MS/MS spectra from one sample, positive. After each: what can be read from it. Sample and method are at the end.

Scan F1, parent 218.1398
{"mz": [95.0847, 111.0420, 113.0561, 121.0642, 125.0566, 127.0781, 136.0797, 137.0946, 155.0005, 155.1084, 156.0726, 160.9530, 165.0905, 165.1107, 174.1267, 178.9810, 182.0843, 183.1023, 185.0778, 190.1430, 191.0188, 193.0456, 199.0940, 201.0814, 201.1133, 203.0966, 215.0318, 218.1365], "intensity": [72, 85, 73, 82, 91, 80, 66, 100, 66, 164, 63, 89, 72, 70, 115, 84, 97, 1000, 68, 135, 90, 90, 100, 87, 192, 116, 81, 190], "assignment": ["C7H11+ (C3H9NO4 lost)", "", "", "C8H9O+ (C2H11NO3 lost)", "", "", "", "", "", "", "", "", "C10H13O2+ (2 H2O + NH3 lost)", "", "", "", "", "C10H15O3+ (H2O + NH3 lost)", "", "C9H20NO3+ (CO lost)", "", "", "", "", "C10H17O4+ (NH3 lost)", "", "", "precursor"]}
Tentative composition C10H20NO4+. tR 1.1 min.

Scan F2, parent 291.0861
{"mz": [106.0480, 119.0495, 123.0432, 124.0454, 132.0657, 137.0556, 139.0391, 139.0704, 139.0884, 139.1117, 140.0371, 141.0945, 147.0434, 147.0692, 151.0351, 160.0610, 161.0598, 163.0401, 165.0567, 169.0464, 179.0723, 205.0897, 207.0700, 247.0929, 271.0175, 274.0873, 289.0526, 291.0867], "intensity": [60, 41, 311, 62, 131, 51, 1000, 50, 42, 38, 41, 45, 172, 45, 51, 316, 78, 68, 259, 66, 67, 45, 107, 43, 37, 44, 41, 788], "assignment": ["", "C8H7O+ (C7H8O5 lost)", "C7H7O2+ (C8H8O4 lost)", "", "", "", "C7H7O3+ (C8H8O3 lost)", "", "", "", "", "", "C9H7O2+ (C6H8O4 lost)", "", "", "", "C10H9O2+ (C5H6O4 lost)", "", "", "", "", "", "", "", "", "", "", "precursor"]}
Tentatively epicatechin, Oc1cc(O)c2c(c1)OC(c1ccc(O)c(O)c1)C(O)C2 or a related isomer (C15H14O6, [M+H]+). A better scan would help confirm this. tR 1.0 min.
Chance of each structure for C15H14O6 [M+H]+: epicatechin, Oc1cc(O)c2c(c1)OC(c1ccc(O)c(O)c1)C(O)C2 (0.32); 2-(2,3-dihydroxyphenyl)-3,4-dihydro-2H-chromene-3,5,7-triol, Oc1cc(O)c2c(c1)OC(c1cccc(O)c1O)C(O)C2 (0.07); O=C1C=CC(C2Oc3cc(O)cc(O)c3CC2O)CC1=O (0.07); not listed (0.54)

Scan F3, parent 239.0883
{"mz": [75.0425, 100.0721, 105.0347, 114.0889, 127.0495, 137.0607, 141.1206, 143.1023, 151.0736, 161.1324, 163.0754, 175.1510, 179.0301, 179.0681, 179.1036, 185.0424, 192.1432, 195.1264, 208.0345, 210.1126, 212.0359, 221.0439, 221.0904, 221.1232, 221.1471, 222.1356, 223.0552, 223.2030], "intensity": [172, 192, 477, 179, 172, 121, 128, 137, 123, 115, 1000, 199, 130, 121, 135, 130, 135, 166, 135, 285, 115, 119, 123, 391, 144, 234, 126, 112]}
Losses from the precursor: C2H4O2 to 179.0681. tR 0.9 min.

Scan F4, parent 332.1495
{"mz": [105.0339, 122.0816, 130.0568, 137.0617, 149.0601, 150.0588, 151.1139, 155.0315, 157.0999, 165.1249, 167.0724, 171.0334, 185.0741, 191.0378, 195.0604, 203.0528, 225.7673, 256.0830, 261.0720, 281.1751, 288.0771, 289.0594, 295.0841, 299.2592, 303.1270, 330.1572], "intensity": [69, 58, 27, 43, 1000, 134, 30, 36, 20, 23, 49, 32, 22, 24, 24, 70, 23, 25, 37, 27, 31, 25, 29, 23, 33, 22], "assignment": ["C7H5O+ benzoyl", "", "", "", "C9H9O2+ (*CCOC(=O)c1ccccc1)", "", "", "", "", "", "", "", "", "", "", "", "", "", "", "", "", "", "", "", "", ""]}
[M+NH4]+ of C18H18O5, probably Diethylene glycol dibenzoate, O=C(OCCOCCOC(=O)c1ccccc1)c1ccccc1. A better scan would help confirm this. tR 0.8 min.
Chance of each structure for C18H18O5 [M+NH4]+: Diethylene glycol dibenzoate, O=C(OCCOCCOC(=O)c1ccccc1)c1ccccc1 (0.73); not listed (0.27)

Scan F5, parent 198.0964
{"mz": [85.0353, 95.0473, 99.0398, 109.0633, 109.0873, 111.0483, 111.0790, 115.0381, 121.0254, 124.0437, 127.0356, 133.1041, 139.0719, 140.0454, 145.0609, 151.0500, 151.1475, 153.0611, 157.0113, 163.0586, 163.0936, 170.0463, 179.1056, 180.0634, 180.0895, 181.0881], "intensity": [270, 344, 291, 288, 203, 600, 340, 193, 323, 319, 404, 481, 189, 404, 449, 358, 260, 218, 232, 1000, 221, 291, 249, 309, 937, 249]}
Losses from the precursor: H2O + NH3 to 163.0586. tR 0.8 min.

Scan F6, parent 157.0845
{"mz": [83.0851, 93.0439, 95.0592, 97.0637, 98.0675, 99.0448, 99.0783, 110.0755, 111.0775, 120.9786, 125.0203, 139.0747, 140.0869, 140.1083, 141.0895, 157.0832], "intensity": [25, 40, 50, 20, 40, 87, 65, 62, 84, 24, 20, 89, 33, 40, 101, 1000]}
Losses from the precursor: H2O to 139.0747, C2H4O2 to 97.0637, C2H2O3 to 83.0851. Small ions: 99.0448 C5H7O2+, 83.0851 C6H11+. tR 0.8 min.

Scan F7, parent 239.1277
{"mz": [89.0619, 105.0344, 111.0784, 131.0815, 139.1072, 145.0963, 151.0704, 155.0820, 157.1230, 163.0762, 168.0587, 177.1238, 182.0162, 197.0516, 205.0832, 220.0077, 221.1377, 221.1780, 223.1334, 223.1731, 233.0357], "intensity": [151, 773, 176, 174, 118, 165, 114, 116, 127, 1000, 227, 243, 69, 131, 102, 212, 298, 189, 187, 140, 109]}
Tentative composition C13H19O4+. tR 0.9 min.

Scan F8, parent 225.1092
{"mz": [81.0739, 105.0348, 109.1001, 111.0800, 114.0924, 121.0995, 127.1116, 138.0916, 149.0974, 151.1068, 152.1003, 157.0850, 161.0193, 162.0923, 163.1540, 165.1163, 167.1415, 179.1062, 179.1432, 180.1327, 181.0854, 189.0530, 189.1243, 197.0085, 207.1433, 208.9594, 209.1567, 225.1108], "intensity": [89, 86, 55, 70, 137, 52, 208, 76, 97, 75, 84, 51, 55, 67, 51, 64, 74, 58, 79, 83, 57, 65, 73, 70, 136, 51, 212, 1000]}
Tentative composition C10H18NaO4+. A better scan would help confirm this. tR 1.1 min.

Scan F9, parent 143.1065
{"mz": [83.0823, 84.9597, 85.0638, 88.9738, 97.0266, 97.0633, 97.1003, 99.0429, 107.0864, 108.0858, 115.0765, 125.0575, 125.0957, 125.8739, 126.0985, 127.0813, 136.9762, 143.1065], "intensity": [51, 27, 77, 33, 39, 22, 81, 24, 147, 23, 31, 38, 442, 13, 53, 25, 35, 1000], "assignment": ["", "", "C5H9O+ (C3H6O lost)", "", "", "", "C7H13+ (CH2O2 lost)", "C5H7O2+ (C3H8 lost)", "C8H11+ (2 H2O lost)", "", "", "", "C8H13O+ (H2O lost)", "", "", "", "", "precursor"]}
C8H15O2+; most likely C8H14O2 as [M+H]+. No structure assigned. A better scan would help confirm this. tR 0.8 min.
Chance of each structure for C8H14O2 [M+H]+: gamma-Octanolactone, CCCCC1CCC(=O)O1 (0.09); 3,6-Octanedione, CCC(=O)CCC(=O)CC (0.04); 6-methylheptane-2,5-dione, CC(=O)CCC(=O)C(C)C (0.03); 3-methylheptane-2,6-dione, CC(=O)CCC(C)C(C)=O (0.03); 2,5-Octanedione, CCCC(=O)CCC(C)=O (0.03); not listed (0.78)

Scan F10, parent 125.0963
{"mz": [83.0880, 89.9601, 97.1003, 106.9596, 107.0850, 109.0692, 125.0947], "intensity": [90, 67, 81, 75, 322, 80, 1000], "assignment": ["", "", "C7H13+ (CO lost)", "", "C8H11+ (H2O lost)", "", "precursor"]}
C8H13O+; most likely C8H12O as [M+H]+. No structure assigned. tR 1.0 min.
Chance of each structure for C8H12O [M+H]+: 2,3-Dimethyl-2-cyclohexen-1-one, CC1=C(C)C(=O)CCC1 (0.12); 2-methyl-4-methylidenehex-5-en-3-one, C=CC(=C)C(=O)C(C)C (0.06); 2,2-dimethyl-4,5-dimethylideneoxolane, C=C1CC(C)(C)OC1=C (0.05); not listed (0.77)

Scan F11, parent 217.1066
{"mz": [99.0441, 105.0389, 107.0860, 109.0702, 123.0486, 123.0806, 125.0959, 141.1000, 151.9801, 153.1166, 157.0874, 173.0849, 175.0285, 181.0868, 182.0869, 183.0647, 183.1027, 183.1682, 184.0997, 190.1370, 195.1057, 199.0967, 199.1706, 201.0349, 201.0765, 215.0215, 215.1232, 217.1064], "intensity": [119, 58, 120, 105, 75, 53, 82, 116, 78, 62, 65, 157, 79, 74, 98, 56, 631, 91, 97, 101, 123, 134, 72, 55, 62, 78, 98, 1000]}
Tentative composition C10H17O5+. tR 1.0 min.

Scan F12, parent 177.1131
{"mz": [95.0834, 97.0643, 98.0674, 99.0853, 101.0614, 115.9790, 125.0934, 141.0565, 141.0908, 141.1437, 141.9634, 142.1020, 143.1062, 153.9602, 158.1104, 158.9719, 159.0812, 159.1032, 159.1299, 159.1532, 159.9700, 160.0780, 177.1101], "intensity": [51, 119, 92, 73, 20, 38, 37, 48, 1000, 25, 59, 37, 399, 28, 44, 30, 92, 383, 63, 36, 198, 60, 99], "assignment": ["", "C6H9O+ (C2H8O3 lost)", "", "", "", "", "", "", "C8H13O2+ (2 H2O lost)", "", "", "", "", "", "", "", "", "", "", "", "", "", "precursor"]}
C8H17O4+; most likely C8H16O4 as [M+H]+. No structure assigned. A better scan would help confirm this. tR 1.0 min.

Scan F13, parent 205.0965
{"mz": [76.0456, 90.9747, 106.0492, 121.0249, 123.0809, 130.0711, 131.0668, 132.0793, 134.0440, 142.0615, 144.0048, 144.0595, 146.0596, 147.0806, 153.0923, 159.0880, 169.0182, 169.0869, 169.1300, 170.0615, 171.0987, 178.0572, 187.0940, 188.0699, 188.1596, 189.0752, 192.0680, 205.0982], "intensity": [35, 30, 30, 26, 24, 29, 25, 32, 26, 25, 31, 28, 199, 44, 45, 49, 26, 97, 34, 47, 25, 39, 84, 1000, 45, 89, 28, 253], "assignment": ["", "", "", "", "", "", "", "", "", "", "", "", "C9H8NO+ (C2H5NO lost)", "C10H11O+ (CH2N2O lost)", "", "", "", "", "", "", "", "", "", "C11H10NO2+ (NH3 lost)", "", "", "", "precursor"]}
Tentatively 2-(1H-indol-3-ylmethylamino)acetic acid, O=C(O)CNCc1c[nH]c2ccccc12 (C11H12N2O2, [M+H]+). A better scan would help confirm this. tR 0.9 min.
Chance of each structure for C11H12N2O2 [M+H]+: 2-(1H-indol-3-ylmethylamino)acetic acid, O=C(O)CNCc1c[nH]c2ccccc12 (0.61); Tryptophan, NC(Cc1c[nH]c2ccccc12)C(=O)O (0.12); not listed (0.27)

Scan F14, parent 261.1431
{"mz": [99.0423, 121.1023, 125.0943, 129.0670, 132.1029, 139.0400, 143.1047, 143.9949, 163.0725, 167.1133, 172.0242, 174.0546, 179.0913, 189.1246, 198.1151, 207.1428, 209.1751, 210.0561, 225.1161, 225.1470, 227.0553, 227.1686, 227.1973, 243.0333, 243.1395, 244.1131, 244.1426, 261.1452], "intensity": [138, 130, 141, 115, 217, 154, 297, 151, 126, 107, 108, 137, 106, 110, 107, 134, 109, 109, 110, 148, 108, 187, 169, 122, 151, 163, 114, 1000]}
The ion is C11H21N2O5+. A better scan would help confirm this. tR 1.1 min.

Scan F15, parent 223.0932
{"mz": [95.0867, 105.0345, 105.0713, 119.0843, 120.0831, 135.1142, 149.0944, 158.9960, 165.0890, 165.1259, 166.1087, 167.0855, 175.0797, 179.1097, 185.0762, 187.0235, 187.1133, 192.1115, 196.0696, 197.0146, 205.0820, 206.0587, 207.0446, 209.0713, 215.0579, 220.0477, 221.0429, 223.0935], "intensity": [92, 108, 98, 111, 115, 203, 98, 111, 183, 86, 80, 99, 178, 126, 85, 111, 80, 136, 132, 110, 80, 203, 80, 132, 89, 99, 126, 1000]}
Tentative composition C10H16NaO4+. This ion alone may not settle the call. tR 1.0 min.

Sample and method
Study organism: Homo sapiens
Acquired on: maXis
Preparation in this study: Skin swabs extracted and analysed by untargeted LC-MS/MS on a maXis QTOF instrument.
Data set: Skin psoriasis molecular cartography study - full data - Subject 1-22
